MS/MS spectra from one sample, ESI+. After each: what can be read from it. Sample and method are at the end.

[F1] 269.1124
84.0815/11 [C5H10N+];86.0973/4 [C5H12N+];98.0606/4 [C5H8NO+];110.0718/7;116.0712/4 [C5H10NO2+];120.0813/3 [C8H10N+];122.0969/9 [C8H12N+];126.0554/6 [C6H8NO2+];126.1283/4 [C8H16N+];130.0869/3 [C6H12NO2+];132.1021/3 [C6H14NO2+];134.0968/7 [C9H12N+];137.0459/7;138.0554/6 [C7H8NO2+];140.0708/14 [C7H10NO2+];144.0659/3 [C6H10NO3+];147.0923/4 [C9H11N2+];161.1072/8;170.0426/62 [C5H9NNaO4+];172.0407/3;181.1452/4;205.0984/4;207.1140/4;223.1083/9;241.1188/16;251.1051/8;251.1373/6;269.1118/100 [C10H18N2NaO5+ precursor]
-> Best ion formula, uncertain: C10H18N2NaO5+. Elutes at 1.8 min.

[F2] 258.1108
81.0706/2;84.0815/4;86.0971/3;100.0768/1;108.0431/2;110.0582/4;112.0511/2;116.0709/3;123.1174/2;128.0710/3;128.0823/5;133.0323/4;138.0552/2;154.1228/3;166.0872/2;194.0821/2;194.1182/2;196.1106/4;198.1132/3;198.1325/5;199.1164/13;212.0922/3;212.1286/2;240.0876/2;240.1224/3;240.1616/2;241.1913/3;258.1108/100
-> Composition C13H17NNaO3+; not identified further. Another ion of the same compound would help confirm this. Elutes at 1.9 min.

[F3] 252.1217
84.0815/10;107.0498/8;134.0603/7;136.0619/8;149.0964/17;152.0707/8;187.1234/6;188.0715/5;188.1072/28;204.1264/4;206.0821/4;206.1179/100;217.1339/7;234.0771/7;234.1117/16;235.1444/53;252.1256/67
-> Mass differences fit H2O to 234.1117. Low-mass fragments fit 149.0964 C10H13O+, 84.0815 C5H10N+. Elutes at 2.0 min.

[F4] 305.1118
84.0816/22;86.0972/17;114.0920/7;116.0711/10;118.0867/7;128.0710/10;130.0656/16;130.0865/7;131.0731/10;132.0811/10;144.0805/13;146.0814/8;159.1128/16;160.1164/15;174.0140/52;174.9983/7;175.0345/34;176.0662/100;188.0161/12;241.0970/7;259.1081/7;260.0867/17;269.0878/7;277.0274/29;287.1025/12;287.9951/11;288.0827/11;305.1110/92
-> Best ion formula, uncertain: C13H18N2NaO5+. This spectrum alone may not be enough to confirm it. Elutes at 2.0 min.

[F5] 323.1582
84.0815/18 [C5H10N+];86.0971/13 [C5H12N+];102.0919/100 [C5H12NO+];116.0712/7 [C5H10NO2+];130.0865/5 [C6H12NO2+];132.1028/4 [C6H14NO2+];144.0813/4 [C10H10N+];162.0550/6 [C9H8NO2+];164.0707/11 [C9H10NO2+];177.0548/8 [C10H9O3+];178.0589/7;194.1185/5 [C11H16NO2+];208.0610/4 [C10H10NO4+];234.1123/6 [C13H16NO3+];235.1164/18;263.1225/6;305.1512/5 [C16H21N2O4+];306.1892/8;323.1616/66 [C16H23N2O5+ precursor]
-> Likely formula C16H22N2O5 ([M+H]+, ion C16H23N2O5+). Elutes at 2.1 min.

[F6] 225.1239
161.1075/43 [C10H13N2+];207.1130/100 [C11H15N2O2+];225.1237/20 [C11H17N2O3+ precursor]
-> Likely formula C11H16N2O3 ([M+H]+, ion C11H17N2O3+). A better scan would help confirm this. Elutes at 2.2 min.

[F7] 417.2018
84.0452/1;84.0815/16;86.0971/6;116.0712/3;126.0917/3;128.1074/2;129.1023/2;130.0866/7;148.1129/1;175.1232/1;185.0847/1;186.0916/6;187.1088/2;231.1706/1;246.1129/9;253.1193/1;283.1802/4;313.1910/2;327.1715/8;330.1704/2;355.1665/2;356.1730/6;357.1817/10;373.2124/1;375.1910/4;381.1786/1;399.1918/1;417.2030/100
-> Tentative formulas, best first: C22H29N2O6+ (100% of fragment height). The first would be C22H28N2O6 as [M+H]+. If C22H29N2O6+: fragments: 399.1918 C22H27N2O5+, 375.1910 C20H27N2O5+, 373.2124 C21H29N2O4+, 357.1817 C20H25N2O4+, 355.1665 C20H23N2O4+, 330.1704 C19H24NO4+, 327.1715 C19H23N2O3+, 313.1910 C19H25N2O2+, 283.1802 C18H23N2O+, 253.1193 C12H17N2O4+, 246.1129 C14H16NO3+, 231.1706 C11H23N2O3+, 187.1088 C8H15N2O3+, 186.0916 C12H12NO+, 175.1232 C11H15N2+, 148.1129 C10H14N+, 130.0866 C6H12NO2+, 129.1023 C6H13N2O+, 128.1074 C7H14NO+, 126.0917 C7H12NO+, 116.0712 C5H10NO2+, 86.0971 C5H12N+, 84.0815 C5H10N+, 84.0452 C4H6NO+. Mass differences fit C2H2O to 375.1910, C2H4O2 to 357.1817. Elutes at 2.2 min.

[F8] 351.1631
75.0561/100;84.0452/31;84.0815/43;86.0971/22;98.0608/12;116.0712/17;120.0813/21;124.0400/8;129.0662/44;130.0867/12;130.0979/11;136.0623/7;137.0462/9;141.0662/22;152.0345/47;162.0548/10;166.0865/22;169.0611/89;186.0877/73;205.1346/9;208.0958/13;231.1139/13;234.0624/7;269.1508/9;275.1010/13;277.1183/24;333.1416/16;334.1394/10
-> Low-mass fragments fit 169.0611 C7H9N2O3+, 141.0662 C6H9N2O2+, 130.0867 C6H12NO2+, 129.0662 C5H9N2O2+, 124.0400 C6H6NO2+, 120.0813 C8H10N+, 116.0712 C5H10NO2+, 98.0608 C5H8NO+, 86.0971 C5H12N+, 84.0815 C5H10N+, 84.0452 C4H6NO+, 75.0561 C2H7N2O+. Commonly read as 120.0813 (phenylalanine immonium), 86.0971 (leucine or isoleucine immonium), 84.0815 (lysine or pipecolate immonium), though other structures fit. Elutes at 2.3 min.

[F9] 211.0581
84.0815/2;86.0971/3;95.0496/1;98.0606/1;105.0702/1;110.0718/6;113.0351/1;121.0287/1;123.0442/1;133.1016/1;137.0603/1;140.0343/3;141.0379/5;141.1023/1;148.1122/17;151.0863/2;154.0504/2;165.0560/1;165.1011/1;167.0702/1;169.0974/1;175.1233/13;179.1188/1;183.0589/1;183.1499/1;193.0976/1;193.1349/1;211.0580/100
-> Low-mass fragments fit 154.0504 C7H8NO3+, 140.0343 C6H6NO3+. Elutes at 2.3 min.

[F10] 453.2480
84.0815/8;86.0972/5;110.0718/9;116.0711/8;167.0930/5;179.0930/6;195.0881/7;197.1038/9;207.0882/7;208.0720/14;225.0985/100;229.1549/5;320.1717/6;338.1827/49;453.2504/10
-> Low-mass fragments fit 116.0711 C5H10NO2+, 86.0972 C5H12N+, 84.0815 C5H10N+. Elutes at 2.3 min.

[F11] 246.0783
84.0815/10 [C5H10N+];86.0971/5 [C5H12N+];114.0554/21 [C5H8NO2+];126.0551/6 [C6H8NO2+];158.1181/6 [C8H16NO2+];182.0638/57 [C9H12NOS+];182.1175/6 [C10H16NO2+];200.1277/8;200.1649/10;210.0586/38 [C10H12NO2S+];210.1121/5;228.0690/100 [C10H14NO3S+];228.1228/9;228.1599/24;246.0782/14 [C10H16NO4S+ precursor]
-> Likely formula C10H15NO4S ([M+H]+, ion C10H16NO4S+). Elutes at 2.4 min.
Ranked candidates for C10H15NO4S [M+H]+: O=C(O)CCCCC1SCC2NC(=O)OC21 (0.17); O=C(O)CCCCC(=O)NC1CCSC1=O (in silico) (0.05); something else (0.78)

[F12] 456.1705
84.0451/13 [C4H6NO+];84.0815/11 [C5H10N+];86.0971/9 [C5H12N+];98.0608/6 [C5H8NO+];109.0286/5 [C6H5O2+];110.0718/11;116.0710/10 [C5H10NO2+];126.0554/50 [C6H8NO2+];129.1027/11;130.0866/4 [C6H12NO2+];138.0553/100 [C7H8NO2+];144.0658/13 [C6H10NO3+];168.0659/39 [C8H10NO3+];186.0765/31 [C8H12NO4+];204.0871/95 [C8H14NO5+];222.0976/15 [C8H16NO6+];282.1819/9;438.2369/6;456.1747/5 [C17H30NO13+ precursor]
-> Likely formula C17H29NO13 ([M+H]+, ion C17H30NO13+). A better scan would help confirm this. Elutes at 2.4 min.

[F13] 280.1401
84.0815/5 [C5H10N+];86.0971/7 [C5H12N+];117.0551/7 [C5H9O3+];163.1232/21 [C10H15N2+];164.0934/100 [C7H10N5+];280.1412/9 [C12H18N5O3+ precursor]
-> [M+H]+ of C12H17N5O3; probably N6-Ethyl-deoxyadenosine, CCNc1ncnc2c1ncn2C1CC(O)C(CO)O1 or a near isomer. Class: Purine nucleosides. Elutes at 2.5 min.
Ranked candidates for C12H17N5O3 [M+H]+: N6-Ethyl-deoxyadenosine, CCNc1ncnc2c1ncn2C1CC(O)C(CO)O1 (0.49); something else (0.51)

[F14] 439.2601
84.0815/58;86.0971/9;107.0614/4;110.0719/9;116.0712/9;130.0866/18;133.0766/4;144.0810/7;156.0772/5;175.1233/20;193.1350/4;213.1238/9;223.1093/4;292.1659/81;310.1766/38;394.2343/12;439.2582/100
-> Low-mass fragments fit 144.0810 C10H10N+, 130.0866 C6H12NO2+, 116.0712 C5H10NO2+, 86.0971 C5H12N+, 84.0815 C5H10N+. Commonly read as 84.0815 (lysine or pipecolate immonium), though other structures fit. Elutes at 2.5 min.

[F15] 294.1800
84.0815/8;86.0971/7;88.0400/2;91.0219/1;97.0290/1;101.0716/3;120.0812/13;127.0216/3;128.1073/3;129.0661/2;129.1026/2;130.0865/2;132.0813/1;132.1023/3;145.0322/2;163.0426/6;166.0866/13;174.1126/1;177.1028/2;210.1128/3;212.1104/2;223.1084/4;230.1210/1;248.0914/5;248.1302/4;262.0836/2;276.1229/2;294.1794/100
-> Low-mass fragments fit 132.1023 C6H14NO2+, 132.0813 C9H10N+, 129.1026 C6H13N2O+, 129.0661 C5H9N2O2+, 128.1073 C7H14NO+, 120.0812 C8H10N+, 101.0716 C4H9N2O+, 97.0290 C5H5O2+, 88.0400 C3H6NO2+, 86.0971 C5H12N+, 84.0815 C5H10N+. Commonly read as 120.0812 (phenylalanine immonium), 86.0971 (leucine or isoleucine immonium), 84.0815 (lysine or pipecolate immonium), though other structures fit. Elutes at 2.5 min.

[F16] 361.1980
81.0343/5 [C5H5O+];84.0816/15 [C5H10N+];86.0972/36 [C5H12N+];87.1004/8;96.0449/5 [C5H6NO+];98.0971/5 [C6H12N+];114.0556/4 [C5H8NO2+];116.0711/18 [C5H10NO2+];130.0867/5 [C6H12NO2+];156.0658/4 [C7H10NO3+];164.1073/19 [C10H14NO+];166.1229/6 [C10H16NO+];170.0812/4 [C8H12NO3+];182.1181/10 [C10H16NO2+];184.0968/5 [C9H14NO3+];194.0814/7 [C10H12NO3+];199.1806/4 [C11H23N2O+];200.1285/100 [C10H18NO3+];200.1836/7;210.1124/5 [C11H16NO3+];218.1394/17 [C10H20NO4+];229.1548/6 [C11H21N2O3+];267.1346/5 [C13H19N2O4+];307.1657/64 [C16H23N2O4+];325.1765/35 [C16H25N2O5+];343.1897/26
-> Likely formula C16H28N2O7 ([M+H]+, ion C16H29N2O7+). Class: Carboxylic acids and derivatives. Elutes at 2.5 min.

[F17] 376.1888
84.0450/4 [C4H6NO+];84.0815/31 [C5H10N+];86.0972/23 [C5H12N+];98.0605/8 [C5H8NO+];110.0717/6 [C5H8N3+];116.0711/40 [C5H10NO2+];120.0811/4 [C8H10N+];126.0556/5 [C6H8NO2+];128.0710/4 [C6H10NO2+];129.1029/9 [C6H13N2O+];130.0867/15 [C6H12NO2+];136.0375/4;136.0760/66 [C8H10NO+];173.1285/5 [C8H17N2O2+];213.1237/100 [C10H17N2O3+];233.1290/54 [C13H17N2O2+];258.1340/5 [C12H20NO5+];261.1240/44 [C14H17N2O3+];279.0954/6;279.1334/7 [C14H19N2O4+];330.1451/14 [C17H20N3O4+];331.1631/5;358.1858/11;376.1884/61 [C19H26N3O5+ precursor]
-> Tentatively Tyr-Pro-Pro, NC(Cc1ccc(O)cc1)C(=O)N1CCCC1C(=O)N1CCCC1C(=O)O or a related isomer (C19H25N3O5, [M+H]+). Class: Polypeptides. Elutes at 2.6 min.
Ranked candidates for C19H25N3O5 [M+H]+: Tyr-Pro-Pro, NC(Cc1ccc(O)cc1)C(=O)N1CCCC1C(=O)N1CCCC1C(=O)O (0.60); something else (0.40)

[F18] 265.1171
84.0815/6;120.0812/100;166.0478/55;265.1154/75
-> Low-mass fragments fit 120.0812 C8H10N+, 84.0815 C5H10N+. Commonly read as 120.0812 (phenylalanine immonium), though other structures fit. Elutes at 2.6 min.

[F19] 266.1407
84.0815/7 [C5H10N+];86.0971/17 [C5H12N+];98.0608/7 [C5H8NO+];116.0711/12 [C5H10NO2+];151.0504/18;152.0707/11 [C8H10NO2+];161.0600/15 [C10H9O2+];164.0709/19 [C9H10NO2+];166.0501/8 [C8H8NO3+];169.0610/7;178.0861/5 [C10H12NO2+];193.0499/16 [C10H9O4+];202.0865/7 [C12H12NO2+];203.1068/7 [C13H15O2+];207.0652/5 [C11H11O4+];220.0628/5;220.1084/29;220.1338/27 [C13H18NO2+];221.1264/5;222.1490/7 [C13H20NO2+];230.0822/4;234.1346/5;243.1400/16;248.0939/5;248.0990/5;248.1268/13;249.1600/21;266.1393/100 [C14H20NO4+ precursor]
-> Best ion formula, uncertain: C14H20NO4+. Elutes at 2.7 min.

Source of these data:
Organism: Mus musculus
MS platform: Q Exactive
Study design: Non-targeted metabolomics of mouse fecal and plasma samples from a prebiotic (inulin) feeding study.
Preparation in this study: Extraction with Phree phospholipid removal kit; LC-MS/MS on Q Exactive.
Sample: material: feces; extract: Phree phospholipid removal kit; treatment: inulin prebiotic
Dataset: Plasma and Fecal Samples
Keywords: metabolomics, plasma
